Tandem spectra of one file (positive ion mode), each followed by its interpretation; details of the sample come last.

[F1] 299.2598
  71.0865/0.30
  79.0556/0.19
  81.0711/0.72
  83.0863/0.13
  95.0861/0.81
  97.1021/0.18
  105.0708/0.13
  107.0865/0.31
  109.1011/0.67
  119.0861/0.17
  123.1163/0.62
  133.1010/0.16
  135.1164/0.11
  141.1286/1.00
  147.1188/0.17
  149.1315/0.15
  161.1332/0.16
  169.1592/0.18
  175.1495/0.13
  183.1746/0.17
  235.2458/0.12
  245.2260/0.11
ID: Low-mass fragments fit 169.1592 C11H21O+, 109.1011 C8H13+, 95.0861 C7H11+. No confident formula. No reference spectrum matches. tR 7.8 min.

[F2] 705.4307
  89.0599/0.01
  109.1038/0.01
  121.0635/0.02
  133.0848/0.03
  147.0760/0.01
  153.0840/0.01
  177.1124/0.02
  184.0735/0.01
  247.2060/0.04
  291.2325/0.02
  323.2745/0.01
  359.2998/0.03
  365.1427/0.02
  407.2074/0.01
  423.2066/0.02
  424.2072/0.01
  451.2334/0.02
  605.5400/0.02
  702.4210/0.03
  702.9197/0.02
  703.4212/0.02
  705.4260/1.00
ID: Low-mass fragments fit 147.0760 C5H11N2O3+, 89.0599 C4H9O2+. No confident formula. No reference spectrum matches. tR 7.4 min.

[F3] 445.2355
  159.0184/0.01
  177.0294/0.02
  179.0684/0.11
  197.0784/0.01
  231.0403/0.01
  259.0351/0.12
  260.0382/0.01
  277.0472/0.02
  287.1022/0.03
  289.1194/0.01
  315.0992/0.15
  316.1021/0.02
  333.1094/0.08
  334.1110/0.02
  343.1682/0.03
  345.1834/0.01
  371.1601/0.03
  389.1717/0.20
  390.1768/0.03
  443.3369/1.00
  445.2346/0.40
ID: Ion formula probably C20H39NaO7P+. tR 7.9 min.

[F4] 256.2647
  88.0763/0.09 [C4H10NO+]
  102.0907/0.11 [C5H12NO+]
  116.1062/0.04 [C6H14NO+]
  158.1557/0.03
  256.2644/1.00 [precursor]
ID: [M+H]+ of C16H33NO; a weak lead is Palmitamide, CCCCCCCCCCCCCCCC(N)=O or something close to it. Class: Fatty Acyls. (p = 0.67). tR 8.3 min.
Candidates for C16H33NO [M+H]+, with the chance of each: Palmitamide, CCCCCCCCCCCCCCCC(N)=O, p=49%; N-methylpentadecanamide, CCCCCCCCCCCCCCC(=O)NC, p=5%; other, p=46%

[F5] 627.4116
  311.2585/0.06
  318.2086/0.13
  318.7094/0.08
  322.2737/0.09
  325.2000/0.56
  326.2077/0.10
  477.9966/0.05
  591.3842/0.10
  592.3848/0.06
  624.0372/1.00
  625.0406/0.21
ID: Ion formula probably C32H60NaO10+. A better scan would help confirm this. Some main peaks are unassigned, so the spectrum may be mixed. tR 7.9 min.

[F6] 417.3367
  95.0851/0.02
  107.0854/0.02
  123.0805/0.06 [C8H11O+]
  135.1169/0.02
  145.0987/0.02
  147.1158/0.03
  151.0753/1.00 [C9H11O2+]
  152.0791/0.08
  159.1164/0.03
  161.1321/0.20 [C12H17+]
  162.1356/0.03
  163.1123/0.02
  176.0830/0.02
  177.0907/0.06 [C11H13O2+]
  191.1069/0.19 [C12H15O2+]
  192.1103/0.05
  205.1247/0.07
  255.2113/0.13 [C19H27+]
  256.2066/0.02
  273.2217/0.23 [C19H29O+]
  274.2270/0.06
  417.3408/0.02 [precursor]
ID: Ion formula probably C27H45O3+. The call may need more than this one scan. (p = 0.70). tR 9.1 min.

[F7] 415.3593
  109.0996/0.08
  121.1026/0.08
  131.0857/0.06 [C10H11+]
  133.1008/0.11 [C10H13+]
  135.1166/0.10 [C10H15+]
  147.1169/0.14 [C11H15+]
  151.0751/1.00 [C9H11O2+]
  152.0783/0.08
  159.1155/0.25
  161.1333/0.27 [C12H17+]
  173.1309/0.14
  185.1310/0.10
  191.1063/0.17 [C12H15O2+]
  199.1500/0.08
  201.1629/0.09 [C15H21+]
  213.1646/0.13 [C16H21+]
  241.1939/0.09 [C18H25+]
  255.2124/0.31
  273.2225/0.36
  395.3691/0.31
  396.3674/0.13
  413.3771/0.11
ID: Ion formula probably C28H47O2+. (p = 0.66). tR 9.1 min.
Candidates for C28H46O2 [M+H]+, with the chance of each: Cholesterol Formate, CC(C)CCCC(C)C1CCC2C3CC=C4CC(OC=O)CCC4(C)C3CCC12C, p=27%; CC(=O)OC1CCC2(C)C(=CCC3C2CCC2(C)C(CCCCC(C)C)CCC32)C1, p=4%; CC(C)C(C)C=CC(C)C1CCC2C3CC(=O)C4CC(O)CCC4(C)C3CCC12C, p=4%; other, p=65%

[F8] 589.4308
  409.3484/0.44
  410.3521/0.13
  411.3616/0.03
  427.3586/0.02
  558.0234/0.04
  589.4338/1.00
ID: Formula candidates: C36H61O4S+ 0.31. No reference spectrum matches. tR 8.3 min.

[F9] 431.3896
  95.0853/0.13 [C7H11+]
  107.0838/0.09
  109.1005/0.14 [C8H13+]
  119.0871/0.09
  123.0836/0.09
  133.1012/0.11 [C10H13+]
  135.1172/0.22 [C10H15+]
  145.0990/0.14
  147.1157/0.09
  157.1037/0.09
  159.1169/0.26 [C12H15+]
  161.1343/0.10
  163.1493/0.07
  173.1325/0.10 [C13H17+]
  177.1298/0.09
  187.1485/0.10 [C14H19+]
  213.1626/0.09
  255.2102/0.10
  395.3680/0.32 [C29H47+]
  396.3702/0.11
  413.3783/1.00 [C29H49O+]
  414.3819/0.33
ID: Ion C29H51O2+, likely [M+H]+ of C29H50O2; structure open. Class: Steroids and steroid derivatives. (p = 0.72). tR 9.2 min.
Candidates for C29H50O2 [M+H]+, with the chance of each: CCC(CCC(C)C1CCC2C3CC4OC45CC(O)CCC5(C)C3CCC12C)C(C)C, p=9%; CCC(CCC(C)C1CCC2C3CC=C4CC(O)CCC4(CO)C3CCC12C)C(C)C, p=4%; other, p=87%

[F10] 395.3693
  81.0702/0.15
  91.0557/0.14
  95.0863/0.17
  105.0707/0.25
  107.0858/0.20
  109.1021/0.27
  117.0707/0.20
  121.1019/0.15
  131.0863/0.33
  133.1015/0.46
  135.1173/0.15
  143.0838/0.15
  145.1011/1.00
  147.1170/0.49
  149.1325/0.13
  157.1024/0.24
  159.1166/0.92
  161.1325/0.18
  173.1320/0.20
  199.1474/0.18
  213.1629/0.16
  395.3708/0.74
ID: Low-mass fragments fit 173.1320 C13H17+, 161.1325 C12H17+, 159.1166 C12H15+, 149.1325 C11H17+, 147.1170 C11H15+, 145.1011 C11H13+, 135.1173 C10H15+, 133.1015 C10H13+, 131.0863 C10H11+, 121.1019 C9H13+, 107.0858 C8H11+, 81.0702 C6H9+. Formula candidates: C29H47+ 0.47. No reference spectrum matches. tR 8.2 min.

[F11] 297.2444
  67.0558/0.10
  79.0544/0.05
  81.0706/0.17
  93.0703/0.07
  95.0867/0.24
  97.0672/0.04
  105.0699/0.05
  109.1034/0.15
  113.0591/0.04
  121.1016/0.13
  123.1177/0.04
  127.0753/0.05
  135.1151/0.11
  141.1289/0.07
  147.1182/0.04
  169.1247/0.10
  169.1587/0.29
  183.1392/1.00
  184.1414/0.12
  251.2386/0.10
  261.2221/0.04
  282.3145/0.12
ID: Ion formula C18H33O3+; adduct and structure open. A better scan would help confirm this. tR 7.5 min.

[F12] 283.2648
  69.0713/0.33
  79.0559/0.26
  81.0707/0.57 [C6H9+]
  83.0861/0.61 [C6H11+]
  93.0707/0.70 [C7H9+]
  95.0862/0.70 [C7H11+]
  97.0654/0.52 [C6H9O+]
  97.1019/0.59 [C7H13+]
  107.0861/0.90 [C8H11+]
  109.1011/0.48 [C8H13+]
  111.0809/0.32 [C7H11O+]
  111.1168/0.16 [C8H15+]
  121.1014/1.00 [C9H13+]
  123.1163/0.18 [C9H15+]
  125.0970/0.32 [C8H13O+]
  135.1171/0.96 [C10H15+]
  139.1123/0.37 [C9H15O+]
  149.1333/0.79 [C11H17+]
  153.1290/0.24
  163.1488/0.42
  167.1433/0.18 [C11H19O+]
  177.1640/0.30
ID: Ion C18H35O2+, likely [M+H]+ of C18H34O2; structure open. Class: Fatty Acyls. (p = 0.86). tR 7.6 min.

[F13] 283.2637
  69.0701/0.30 [C5H9+]
  79.0548/0.21 [C6H7+]
  81.0700/0.37 [C6H9+]
  83.0853/0.44 [C6H11+]
  93.0699/0.76 [C7H9+]
  95.0861/0.69 [C7H11+]
  97.0648/0.43 [C6H9O+]
  97.1011/0.52 [C7H13+]
  102.0921/0.17
  107.0853/0.81 [C8H11+]
  109.1006/0.45 [C8H13+]
  111.0794/0.27
  121.1011/0.73 [C9H13+]
  125.0958/0.26 [C8H13O+]
  135.1168/1.00 [C10H15+]
  139.1118/0.30 [C9H15O+]
  149.1324/0.81 [C11H17+]
  153.1280/0.28 [C10H17O+]
  163.1477/0.38
  167.1434/0.20 [C11H19O+]
  177.1633/0.24
  247.2424/0.24 [C18H31+]
ID: Ion C18H35O2+, likely [M+H]+ of C18H34O2; structure open. Class: Fatty Acyls. (p = 0.86). tR 9.0 min.

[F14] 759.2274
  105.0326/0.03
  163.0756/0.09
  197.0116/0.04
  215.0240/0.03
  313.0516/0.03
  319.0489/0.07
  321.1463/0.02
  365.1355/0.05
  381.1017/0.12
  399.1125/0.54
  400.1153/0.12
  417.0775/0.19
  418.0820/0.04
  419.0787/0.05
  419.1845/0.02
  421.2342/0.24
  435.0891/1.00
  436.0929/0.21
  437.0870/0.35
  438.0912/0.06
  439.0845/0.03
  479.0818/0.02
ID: Formula candidates: C32H43N2O17S+ 0.14. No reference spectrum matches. tR 7.3 min.

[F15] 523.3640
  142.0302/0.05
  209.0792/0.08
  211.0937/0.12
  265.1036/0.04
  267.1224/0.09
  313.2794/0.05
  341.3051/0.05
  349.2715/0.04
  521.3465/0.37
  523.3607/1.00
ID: Ion formula probably C28H52NaO7+. tR 9.0 min.

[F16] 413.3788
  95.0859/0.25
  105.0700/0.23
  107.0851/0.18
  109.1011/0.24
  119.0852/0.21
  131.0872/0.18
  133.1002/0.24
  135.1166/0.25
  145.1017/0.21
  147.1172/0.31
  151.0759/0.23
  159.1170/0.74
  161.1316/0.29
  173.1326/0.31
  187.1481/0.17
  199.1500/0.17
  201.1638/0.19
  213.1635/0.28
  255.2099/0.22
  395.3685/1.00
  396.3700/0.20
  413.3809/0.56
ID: Neutral losses: H2O to 395.3685. Formula candidates: C29H49O+ 0.96. Under C29H49O+: fragment formulas: 395.3685 C29H47+, 255.2099 C19H27+, 213.1635 C16H21+, 201.1638 C15H21+, 187.1481 C14H19+, 173.1326 C13H17+, 161.1316 C12H17+, 159.1170 C12H15+, 147.1172 C11H15+, 145.1017 C11H13+, 135.1166 C10H15+, 133.1002 C10H13+, 119.0852 C9H11+, 109.1011 C8H13+, 107.0851 C8H11+, 105.0700 C8H9+, 95.0859 C7H11+. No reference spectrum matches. tR 9.2 min.

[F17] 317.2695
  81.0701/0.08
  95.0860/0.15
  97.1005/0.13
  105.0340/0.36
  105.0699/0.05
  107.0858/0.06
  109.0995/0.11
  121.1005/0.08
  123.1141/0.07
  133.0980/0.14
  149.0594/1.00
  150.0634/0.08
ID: Ion C18H37O4+, likely [M+H]+ of C18H36O4; structure open. tR 6.7 min.

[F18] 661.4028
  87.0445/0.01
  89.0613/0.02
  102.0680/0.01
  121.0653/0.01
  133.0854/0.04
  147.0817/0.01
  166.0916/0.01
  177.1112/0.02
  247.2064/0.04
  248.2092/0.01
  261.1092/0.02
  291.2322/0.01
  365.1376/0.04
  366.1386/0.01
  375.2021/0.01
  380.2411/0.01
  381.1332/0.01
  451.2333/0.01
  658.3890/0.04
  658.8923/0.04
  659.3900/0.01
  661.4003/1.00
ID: Low-mass fragments fit 121.0653 C8H9O+, 87.0445 C4H7O2+. No confident formula. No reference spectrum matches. tR 7.4 min.

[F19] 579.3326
  145.0056/0.03
  152.9956/0.12 [C3H6O5P+]
  162.9790/0.09 [C4H4O5P+]
  180.9900/0.44 [C4H6O6P+]
  191.0102/0.03
  199.0013/0.06
  216.9911/0.10
  219.0043/0.08 [C7H8O6P+]
  235.0012/0.41 [C7H8O7P+]
  236.0042/0.03
  237.0503/0.05
  244.9854/0.22 [C8H6O7P+]
  262.9958/1.00 [C8H8O8P+]
  263.9990/0.12
  264.9974/0.04
  275.0717/0.04
  281.0065/0.04 [C8H10O9P+]
  291.0607/0.04
  319.0577/0.18
  375.1194/0.04
  393.1313/0.06 [C16H26O9P+]
  449.1970/0.09
ID: Ion formula probably C28H52O10P+. (p = 0.67). tR 8.7 min.

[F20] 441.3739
  95.0852/0.03 [C7H11+]
  109.1008/0.03 [C8H13+]
  121.1010/0.03 [C9H13+]
  123.1166/0.03 [C9H15+]
  135.0802/0.02 [C9H11O+]
  135.1159/0.06 [C10H15+]
  137.1331/0.03 [C10H17+]
  147.1160/0.02 [C11H15+]
  149.0958/0.05 [C10H13O+]
  149.1326/0.03 [C11H17+]
  161.1323/0.02 [C12H17+]
  175.1479/0.02 [C13H19+]
  177.1646/0.03 [C13H21+]
  189.1638/0.04 [C14H21+]
  191.1787/0.02 [C14H23+]
  215.1794/0.02 [C16H23+]
  233.1903/0.04 [C16H25O+]
  235.1686/0.05 [C15H23O2+]
  287.2380/0.11 [C20H31O+]
  288.2416/0.03
  423.3624/0.04 [C30H47O+]
  441.3739/1.00 [precursor]
ID: Likely 11-oxo-alpha-amyrin, CC1CCC2(C)CCC3(C)C(=CC(=O)C4C5(C)CCC(O)C(C)(C)C5CCC43C)C2C1C (C30H48O2, [M+H]+). Class: Prenol lipids. (p = 0.73). tR 9.4 min.
Candidates for C30H48O2 [M+H]+, with the chance of each: 11-oxo-alpha-amyrin, CC1CCC2(C)CCC3(C)C(=CC(=O)C4C5(C)CCC(O)C(C)(C)C5CCC43C)C2C1C, p=73%; 11-oxo-beta-amyrin, CC1(C)CCC2(C)CCC3(C)C(=CC(=O)C4C5(C)CCC(O)C(C)(C)C5CCC43C)C2C1, p=16%; other, p=11%

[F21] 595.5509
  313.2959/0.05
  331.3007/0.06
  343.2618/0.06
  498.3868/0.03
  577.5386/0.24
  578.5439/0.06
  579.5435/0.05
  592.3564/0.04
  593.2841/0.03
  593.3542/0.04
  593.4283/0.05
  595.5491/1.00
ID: Neutral losses: H2O to 577.5386. Formula candidates: C35H71N4O3+ 0.10. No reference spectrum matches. tR 9.0 min.

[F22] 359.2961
  81.0705/0.17 [C6H9+]
  93.0698/0.22 [C7H9+]
  95.0857/0.35 [C7H11+]
  107.0857/0.54 [C8H11+]
  109.1021/0.55 [C8H13+]
  121.1009/0.52 [C9H13+]
  123.1170/0.20 [C9H15+]
  133.1021/0.25 [C10H13+]
  135.1176/1.00 [C10H15+]
  147.1178/0.30
  149.1323/0.98 [C11H17+]
  151.1121/0.18 [C10H15O+]
  159.1170/0.20 [C12H15+]
  161.1328/0.22 [C12H17+]
  163.1497/0.40
  175.1480/0.16 [C13H19+]
  177.1668/0.20
  189.1635/0.21 [C14H21+]
  195.1379/0.25 [C12H19O2+]
  203.1799/0.18 [C15H23+]
  275.1543/0.28
  359.2965/0.41 [precursor]
ID: Tentatively Lithocholic acid, CC(CCC(=O)O)C1CCC2C3CCC4CC(O)CCC4(C)C3CCC12C (C24H40O3, [M+H-H2O]+). Class: Steroids and steroid derivatives. (p = 0.59). tR 7.4 min.
Candidates for C24H40O3 [M+H-H2O]+, with the chance of each: Lithocholic acid, CC(CCC(=O)O)C1CCC2C3CCC4CC(O)CCC4(C)C3CCC12C, p=59%; CC(CCC(=O)O)C1CCC2C3CCC4CCCC(O)C4(C)C3CCC12C, p=4%; 7alpha-Hydroxy-5beta-cholan-24-oic Acid, CC(CCC(=O)O)C1CCC2C3C(O)CC4CCCCC4(C)C3CCC12C, p=3%; other, p=34%

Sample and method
Source: Homo sapiens
Mass spectrometer: maXis
Study design: Untargeted LC-MS/MS metabolomics of human fecal samples extracted with methanol.
Preparation in this study: Standard methanol extraction of feces; C18 reversed-phase UHPLC; Bruker maXis Impact Q-TOF, positive mode LC-MS/MS.
Run details: material: feces; method: C18 RP-UHPLC, positive mode, maXis Impact; extract: methanol
Data set: DDW fecal samples
